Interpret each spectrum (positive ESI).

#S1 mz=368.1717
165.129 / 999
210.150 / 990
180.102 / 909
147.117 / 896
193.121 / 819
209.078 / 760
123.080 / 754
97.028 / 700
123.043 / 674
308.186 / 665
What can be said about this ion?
Ranked ion formulas (unconfirmed): C18H26NO7+ (90% of fragment height). The first would be C18H25NO7 as [M+H]+. Under C18H26NO7+: assigned ions: 210.150 C12H20NO2+, 193.121 C12H17O2+, 180.102 C10H14NO2+, 165.129 C11H17O+, 147.117 C11H15+, 123.080 C8H11O+, 97.028 C5H5O2+. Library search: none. RT = 4.8 min

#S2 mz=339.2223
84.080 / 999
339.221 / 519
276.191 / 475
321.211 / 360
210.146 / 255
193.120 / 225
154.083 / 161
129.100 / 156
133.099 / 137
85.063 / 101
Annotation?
Mass differences fit H2O to 321.211. Fragments with one fitting formula: 84.080 C5H10N+. Often a marker: 84.080 (lysine or pipecolate immonium); isomers are possible. Ranked ion formulas (unconfirmed): C13H31N4O6+ (76% of fragment height). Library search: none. RT = 4.9 min

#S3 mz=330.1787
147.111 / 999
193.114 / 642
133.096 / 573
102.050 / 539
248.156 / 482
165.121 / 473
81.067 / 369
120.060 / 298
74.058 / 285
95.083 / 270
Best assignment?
Fragments with one fitting formula: 133.096 C5H13N2O2+. No formula scored well. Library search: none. RT = 5.0 min

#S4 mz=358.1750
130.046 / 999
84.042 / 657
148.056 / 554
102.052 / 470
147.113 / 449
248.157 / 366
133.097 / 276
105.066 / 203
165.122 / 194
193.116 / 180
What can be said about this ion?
Fragments with one fitting formula: 165.122 C6H17N2O3+, 133.097 C5H13N2O2+. No formula scored well. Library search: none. RT = 5.1 min

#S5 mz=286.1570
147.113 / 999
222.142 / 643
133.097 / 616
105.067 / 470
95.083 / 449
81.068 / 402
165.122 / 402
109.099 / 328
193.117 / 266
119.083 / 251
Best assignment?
Mass differences fit CH2O2 + H2O to 222.142. No formula scored well. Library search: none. RT = 5.1 min

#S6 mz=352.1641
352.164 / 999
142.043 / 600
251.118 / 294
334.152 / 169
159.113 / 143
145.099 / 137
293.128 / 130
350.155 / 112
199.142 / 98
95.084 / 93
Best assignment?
Mass differences fit H2O to 334.152. No formula scored well. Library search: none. RT = 5.2 min

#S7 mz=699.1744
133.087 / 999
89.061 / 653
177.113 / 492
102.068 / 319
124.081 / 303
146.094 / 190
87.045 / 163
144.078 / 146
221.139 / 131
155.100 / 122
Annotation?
Fragments with one fitting formula: 89.061 C4H9O2+, 87.045 C4H7O2+. Often a marker: 89.061 (polyethylene glycol unit); isomers are possible. No formula scored well. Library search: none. RT = 5.3 min

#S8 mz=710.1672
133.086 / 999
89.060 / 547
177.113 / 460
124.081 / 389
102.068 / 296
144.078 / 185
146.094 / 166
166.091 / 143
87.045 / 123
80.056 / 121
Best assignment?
Fragments with one fitting formula: 89.060 C4H9O2+, 87.045 C4H7O2+. Often a marker: 89.060 (polyethylene glycol unit); isomers are possible. No formula scored well. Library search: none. RT = 5.3 min

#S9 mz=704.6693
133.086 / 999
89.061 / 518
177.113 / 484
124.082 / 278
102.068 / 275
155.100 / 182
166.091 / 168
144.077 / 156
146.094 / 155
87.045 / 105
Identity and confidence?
Fragments with one fitting formula: 133.086 C6H13O3+, 89.061 C4H9O2+. Often a marker: 133.086 (polyethylene glycol unit), 89.061 (polyethylene glycol unit); isomers are possible. No formula scored well. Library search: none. RT = 5.3 min

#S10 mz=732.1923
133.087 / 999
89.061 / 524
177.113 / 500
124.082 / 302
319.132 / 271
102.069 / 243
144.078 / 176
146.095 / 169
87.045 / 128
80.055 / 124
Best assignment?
Fragments with one fitting formula: 89.061 C4H9O2+, 87.045 C4H7O2+. Often a marker: 89.061 (polyethylene glycol unit); isomers are possible. No formula scored well. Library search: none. RT = 5.3 min

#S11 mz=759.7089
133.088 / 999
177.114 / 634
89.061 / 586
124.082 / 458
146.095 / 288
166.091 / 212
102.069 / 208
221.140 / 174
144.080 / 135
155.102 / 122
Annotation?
Fragments with one fitting formula: 89.061 C4H9O2+. Often a marker: 89.061 (polyethylene glycol unit); isomers are possible. No formula scored well. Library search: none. RT = 5.4 min

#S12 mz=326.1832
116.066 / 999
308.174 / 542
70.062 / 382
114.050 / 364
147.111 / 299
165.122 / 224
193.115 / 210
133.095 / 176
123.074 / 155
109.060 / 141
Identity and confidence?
Mass differences fit H2O to 308.174. No formula scored well. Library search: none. RT = 5.5 min

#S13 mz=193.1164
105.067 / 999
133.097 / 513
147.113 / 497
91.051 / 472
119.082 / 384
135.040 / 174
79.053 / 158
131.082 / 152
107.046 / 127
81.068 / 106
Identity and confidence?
No formula scored well. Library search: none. RT = 5.6 min

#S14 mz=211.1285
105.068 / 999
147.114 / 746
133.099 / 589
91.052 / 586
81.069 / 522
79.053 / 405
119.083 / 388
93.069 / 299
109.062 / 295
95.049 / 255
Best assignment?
No formula scored well. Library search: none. RT = 5.6 min

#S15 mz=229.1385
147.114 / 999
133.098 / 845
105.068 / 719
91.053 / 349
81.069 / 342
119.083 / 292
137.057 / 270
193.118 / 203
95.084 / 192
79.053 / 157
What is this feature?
Mass differences fit 2 H2O to 193.118. No formula scored well. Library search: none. RT = 5.6 min

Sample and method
Species: Homo sapiens
Instrument: maXis
Extract: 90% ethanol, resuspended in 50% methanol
Material: feces (swab extract)
Method: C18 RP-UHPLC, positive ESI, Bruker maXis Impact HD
Dataset: feeding study
Tags: human, fecal, swab wash test
